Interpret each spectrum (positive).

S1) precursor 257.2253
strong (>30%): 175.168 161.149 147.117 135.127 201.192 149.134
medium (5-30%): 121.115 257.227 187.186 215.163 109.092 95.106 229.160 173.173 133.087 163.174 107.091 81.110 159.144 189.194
Composition C19H29+; not identified further. A better scan would help confirm this. Much of the strong signal is not assigned to this ion. tR 28.6 min.

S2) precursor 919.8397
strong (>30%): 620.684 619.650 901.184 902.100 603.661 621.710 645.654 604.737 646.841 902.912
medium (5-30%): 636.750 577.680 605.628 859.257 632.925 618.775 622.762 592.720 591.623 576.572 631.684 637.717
Best ion formula, uncertain: C57H111N2O6+. This ion alone may not settle the call. tR 28.8 min.

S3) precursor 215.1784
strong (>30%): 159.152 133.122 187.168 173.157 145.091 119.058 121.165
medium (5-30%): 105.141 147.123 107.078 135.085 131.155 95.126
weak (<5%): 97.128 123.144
No confident match or formula. tR 28.6 min.

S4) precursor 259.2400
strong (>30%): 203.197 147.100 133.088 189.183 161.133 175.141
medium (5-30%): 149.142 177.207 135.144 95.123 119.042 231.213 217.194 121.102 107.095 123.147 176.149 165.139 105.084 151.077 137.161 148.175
Composition C19H31+; not identified further. A better scan would help confirm this. Much of the strong signal is not assigned to this ion. tR 28.6 min.

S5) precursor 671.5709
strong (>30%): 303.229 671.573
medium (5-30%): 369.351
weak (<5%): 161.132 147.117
A weak lead: CE 18:2, C45H76O2, [M+Na]+. tR 28.7 min.
Peaks:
  147.117 C11H15+
  161.132 C12H17+
  303.229 C18H32NaO2+
  369.351 C27H45+
  671.573 C45H76NaO2+ precursor

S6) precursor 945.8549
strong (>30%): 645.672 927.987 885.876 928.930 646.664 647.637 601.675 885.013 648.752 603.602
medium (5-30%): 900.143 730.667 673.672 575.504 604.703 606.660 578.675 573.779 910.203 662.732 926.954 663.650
Best ion formula, uncertain: C59H113N2O6+. This ion alone may not settle the call. tR 28.8 min.

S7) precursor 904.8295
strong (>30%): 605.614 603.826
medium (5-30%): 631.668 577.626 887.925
Best ion formula, uncertain: C57H110NO6+. tR 28.7 min.

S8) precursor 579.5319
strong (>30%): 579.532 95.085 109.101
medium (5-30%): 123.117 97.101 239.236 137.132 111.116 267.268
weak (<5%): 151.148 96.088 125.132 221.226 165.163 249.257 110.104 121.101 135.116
Best ion formula, uncertain: C37H71O4+. tR 28.8 min.
Peaks:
  95.085 C7H11+
  97.101 C7H13+
  109.101 C8H13+
  111.116 C8H15+
  121.101 C9H13+
  123.117 C9H15+
  125.132 C9H17+
  135.116 C10H15+
  137.132 C10H17+
  151.148 C11H19+
  165.163 C12H21+
  221.226 C16H29+
  239.236 C16H31O+
  249.257 C18H33+
  267.268 C18H35O+
  579.532 C37H71O4+ precursor

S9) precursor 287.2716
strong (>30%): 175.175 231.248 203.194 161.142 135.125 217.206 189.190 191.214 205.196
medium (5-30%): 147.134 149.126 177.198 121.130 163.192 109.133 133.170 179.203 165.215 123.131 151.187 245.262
Composition C21H35+; not identified further. A better scan would help confirm this. Much of the strong signal is not assigned to this ion. tR 28.6 min.

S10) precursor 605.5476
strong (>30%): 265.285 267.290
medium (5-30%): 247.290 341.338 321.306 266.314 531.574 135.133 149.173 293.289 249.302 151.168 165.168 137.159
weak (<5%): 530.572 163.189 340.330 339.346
Best ion formula, uncertain: C39H73O4+. A better scan would help confirm this. tR 28.8 min.

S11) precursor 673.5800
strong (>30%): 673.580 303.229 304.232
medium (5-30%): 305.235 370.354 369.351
A weak lead: CE 18:2, C45H76O2, [M+Na]+. What was isolated is the M+2 isotope of that ion. tR 28.7 min.

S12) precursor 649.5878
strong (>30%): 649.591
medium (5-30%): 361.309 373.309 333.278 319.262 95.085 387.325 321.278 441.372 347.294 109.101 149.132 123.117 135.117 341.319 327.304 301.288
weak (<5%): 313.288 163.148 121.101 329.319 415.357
A weak lead: CE 18:2, C45H76O2, [M+H]+. tR 28.6 min.
Peaks:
  95.085 C7H11+
  109.101 C8H13+
  121.101 C9H13+
  123.117 C9H15+
  135.117 C10H15+
  149.132 C11H17+
  163.148 C12H19+
  301.288 C22H37+
  313.288 C23H37+
  319.262 C21H35O2+
  321.278 C21H37O2+
  327.304 C24H39+
  329.319 C24H41+
  333.278 C22H37O2+
  341.319 C25H41+
  347.294 C23H39O2+
  361.309 C24H41O2+
  373.309 C25H41O2+
  387.325 C26H43O2+
  415.357 C28H47O2+
  441.372 C30H49O2+
  649.591 C45H77O2+ precursor

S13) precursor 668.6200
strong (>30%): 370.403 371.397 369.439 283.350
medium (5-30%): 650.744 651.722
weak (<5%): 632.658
Best ion formula, uncertain: C41H82NO5+. A better scan would help confirm this. tR 28.7 min.

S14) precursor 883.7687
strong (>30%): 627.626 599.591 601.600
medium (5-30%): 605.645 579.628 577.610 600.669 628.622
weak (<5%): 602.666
Composition C55H104NaO6+; not identified further. A better scan would help confirm this. tR 28.8 min.

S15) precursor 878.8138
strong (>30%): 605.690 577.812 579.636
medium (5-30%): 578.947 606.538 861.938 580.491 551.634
Best ion formula, uncertain: C55H108NO6+. tR 28.7 min.

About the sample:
Acquired on: LTQ Velos ETD
Run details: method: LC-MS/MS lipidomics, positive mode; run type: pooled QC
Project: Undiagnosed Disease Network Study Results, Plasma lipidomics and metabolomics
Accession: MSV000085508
